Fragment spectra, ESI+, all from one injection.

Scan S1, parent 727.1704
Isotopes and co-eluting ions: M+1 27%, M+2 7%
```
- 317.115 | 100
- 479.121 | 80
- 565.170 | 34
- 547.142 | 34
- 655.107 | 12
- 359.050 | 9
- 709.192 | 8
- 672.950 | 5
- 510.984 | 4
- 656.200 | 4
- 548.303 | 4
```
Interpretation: Ranked ion formulas (unconfirmed): C25H36N4O19P+, score 0.11. Retention time: 39.5 min. Collision energy 35.

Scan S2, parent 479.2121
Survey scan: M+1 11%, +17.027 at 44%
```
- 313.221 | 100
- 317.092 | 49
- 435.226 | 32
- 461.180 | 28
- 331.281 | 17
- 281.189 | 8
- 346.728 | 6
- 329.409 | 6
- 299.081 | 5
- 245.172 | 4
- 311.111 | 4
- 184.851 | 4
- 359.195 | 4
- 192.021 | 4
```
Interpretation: No annotation. Retention time: 39.7 min. Collision energy 35.

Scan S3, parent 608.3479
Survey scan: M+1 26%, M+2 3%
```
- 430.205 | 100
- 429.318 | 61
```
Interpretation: Unknown. Retention time: 39.9 min. Collision energy 35.

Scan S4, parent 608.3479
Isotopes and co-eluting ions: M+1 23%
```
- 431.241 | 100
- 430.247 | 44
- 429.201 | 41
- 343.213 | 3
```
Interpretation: Unassigned. Retention time: 40.0 min. Collision energy 35.

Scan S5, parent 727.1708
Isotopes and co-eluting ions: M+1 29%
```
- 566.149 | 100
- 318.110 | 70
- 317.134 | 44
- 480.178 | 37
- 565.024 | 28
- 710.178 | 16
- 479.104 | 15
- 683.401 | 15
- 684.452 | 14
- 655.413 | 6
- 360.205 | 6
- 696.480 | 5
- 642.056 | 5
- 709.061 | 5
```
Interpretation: Ranked ion formulas (unconfirmed): C25H36N4O19P+, score 0.15. Retention time: 40.2 min. Collision energy 35.

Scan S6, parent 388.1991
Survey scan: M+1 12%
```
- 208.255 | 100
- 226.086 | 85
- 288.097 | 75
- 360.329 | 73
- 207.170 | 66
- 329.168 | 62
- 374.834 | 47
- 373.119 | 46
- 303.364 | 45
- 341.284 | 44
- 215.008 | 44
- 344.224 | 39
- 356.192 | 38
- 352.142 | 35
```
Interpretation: No confident match or formula. Retention time: 40.4 min. Collision energy 35.

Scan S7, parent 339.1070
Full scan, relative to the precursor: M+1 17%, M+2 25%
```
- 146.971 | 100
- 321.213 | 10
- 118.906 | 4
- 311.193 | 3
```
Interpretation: Ion formula probably C16H19O8+. This scan alone may not settle the call. Much of the strong signal is not assigned to this ion. Retention time: 41.7 min. Collision energy 35.

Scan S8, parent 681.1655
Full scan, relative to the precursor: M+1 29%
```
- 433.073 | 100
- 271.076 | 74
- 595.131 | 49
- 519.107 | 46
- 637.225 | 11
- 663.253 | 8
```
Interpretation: Ion formula probably C30H33O18+. This scan alone may not settle the call. Retention time: 41.9 min. Collision energy 35.

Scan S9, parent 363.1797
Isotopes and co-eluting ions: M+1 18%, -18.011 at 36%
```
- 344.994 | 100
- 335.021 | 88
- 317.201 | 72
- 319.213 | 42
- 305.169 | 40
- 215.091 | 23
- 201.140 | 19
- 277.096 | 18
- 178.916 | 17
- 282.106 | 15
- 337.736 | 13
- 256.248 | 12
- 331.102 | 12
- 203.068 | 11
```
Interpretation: Ion formula probably C20H27O6+. This scan alone may not settle the call. Much of the strong signal is not assigned to this ion. Retention time: 41.9 min. Collision energy 35.

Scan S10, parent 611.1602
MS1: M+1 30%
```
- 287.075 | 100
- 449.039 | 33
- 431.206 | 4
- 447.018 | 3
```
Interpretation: Ion formula probably C27H31O16+. This scan alone may not settle the call. Retention time: 42.0 min. Collision energy 35.

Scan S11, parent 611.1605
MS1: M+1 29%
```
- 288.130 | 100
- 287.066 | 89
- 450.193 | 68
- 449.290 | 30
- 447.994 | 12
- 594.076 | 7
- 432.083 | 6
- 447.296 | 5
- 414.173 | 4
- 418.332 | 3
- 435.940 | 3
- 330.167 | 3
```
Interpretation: Composition C27H31O16+; not identified further. This scan alone may not settle the call. Much of the strong signal is not assigned to this ion. Retention time: 42.0 min. Collision energy 35.

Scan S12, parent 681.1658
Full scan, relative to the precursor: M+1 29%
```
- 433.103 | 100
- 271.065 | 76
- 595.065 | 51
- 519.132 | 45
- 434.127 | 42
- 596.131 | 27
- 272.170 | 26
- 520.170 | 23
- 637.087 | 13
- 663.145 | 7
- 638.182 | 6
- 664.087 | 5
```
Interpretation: Ion formula probably C30H33O18+. Retention time: 42.0 min. Collision energy 35.

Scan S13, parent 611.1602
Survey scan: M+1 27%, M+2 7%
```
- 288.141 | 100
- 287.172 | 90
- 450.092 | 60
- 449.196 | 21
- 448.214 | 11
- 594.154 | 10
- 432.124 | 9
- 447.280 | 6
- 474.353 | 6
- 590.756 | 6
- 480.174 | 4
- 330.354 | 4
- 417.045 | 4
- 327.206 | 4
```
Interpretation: Composition C27H31O16+; not identified further. This scan alone may not settle the call. Much of the strong signal is not assigned to this ion. Retention time: 42.0 min. Collision energy 35.

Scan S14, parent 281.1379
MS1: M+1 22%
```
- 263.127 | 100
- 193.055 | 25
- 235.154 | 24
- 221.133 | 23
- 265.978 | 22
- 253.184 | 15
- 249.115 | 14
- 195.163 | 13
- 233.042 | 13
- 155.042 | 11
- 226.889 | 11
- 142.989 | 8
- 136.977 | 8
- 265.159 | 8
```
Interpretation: Ion formula probably C15H21O5+. Much of the strong signal is not assigned to this ion. Retention time: 42.4 min. Collision energy 35.

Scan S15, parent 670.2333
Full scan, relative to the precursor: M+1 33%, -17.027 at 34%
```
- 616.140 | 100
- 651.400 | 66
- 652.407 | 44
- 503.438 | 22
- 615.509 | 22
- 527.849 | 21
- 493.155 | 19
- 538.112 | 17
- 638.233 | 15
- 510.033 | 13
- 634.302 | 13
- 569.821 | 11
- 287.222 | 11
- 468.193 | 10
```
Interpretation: Ion formula probably C30H40NO16+. Much of the strong signal is not assigned to this ion. Retention time: 42.5 min. Collision energy 35.

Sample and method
Listed for the study as a whole: Petroselinum crispum, blank sample
Instrument: LTQ-FT (Thermo Fisher Scientific)
Sample metadata: tissue: shoot; treatment: greenhouse grown, 15N labeled; organism: Petroselinum crispum
Data set: LC-MS analysis of parsley
Repository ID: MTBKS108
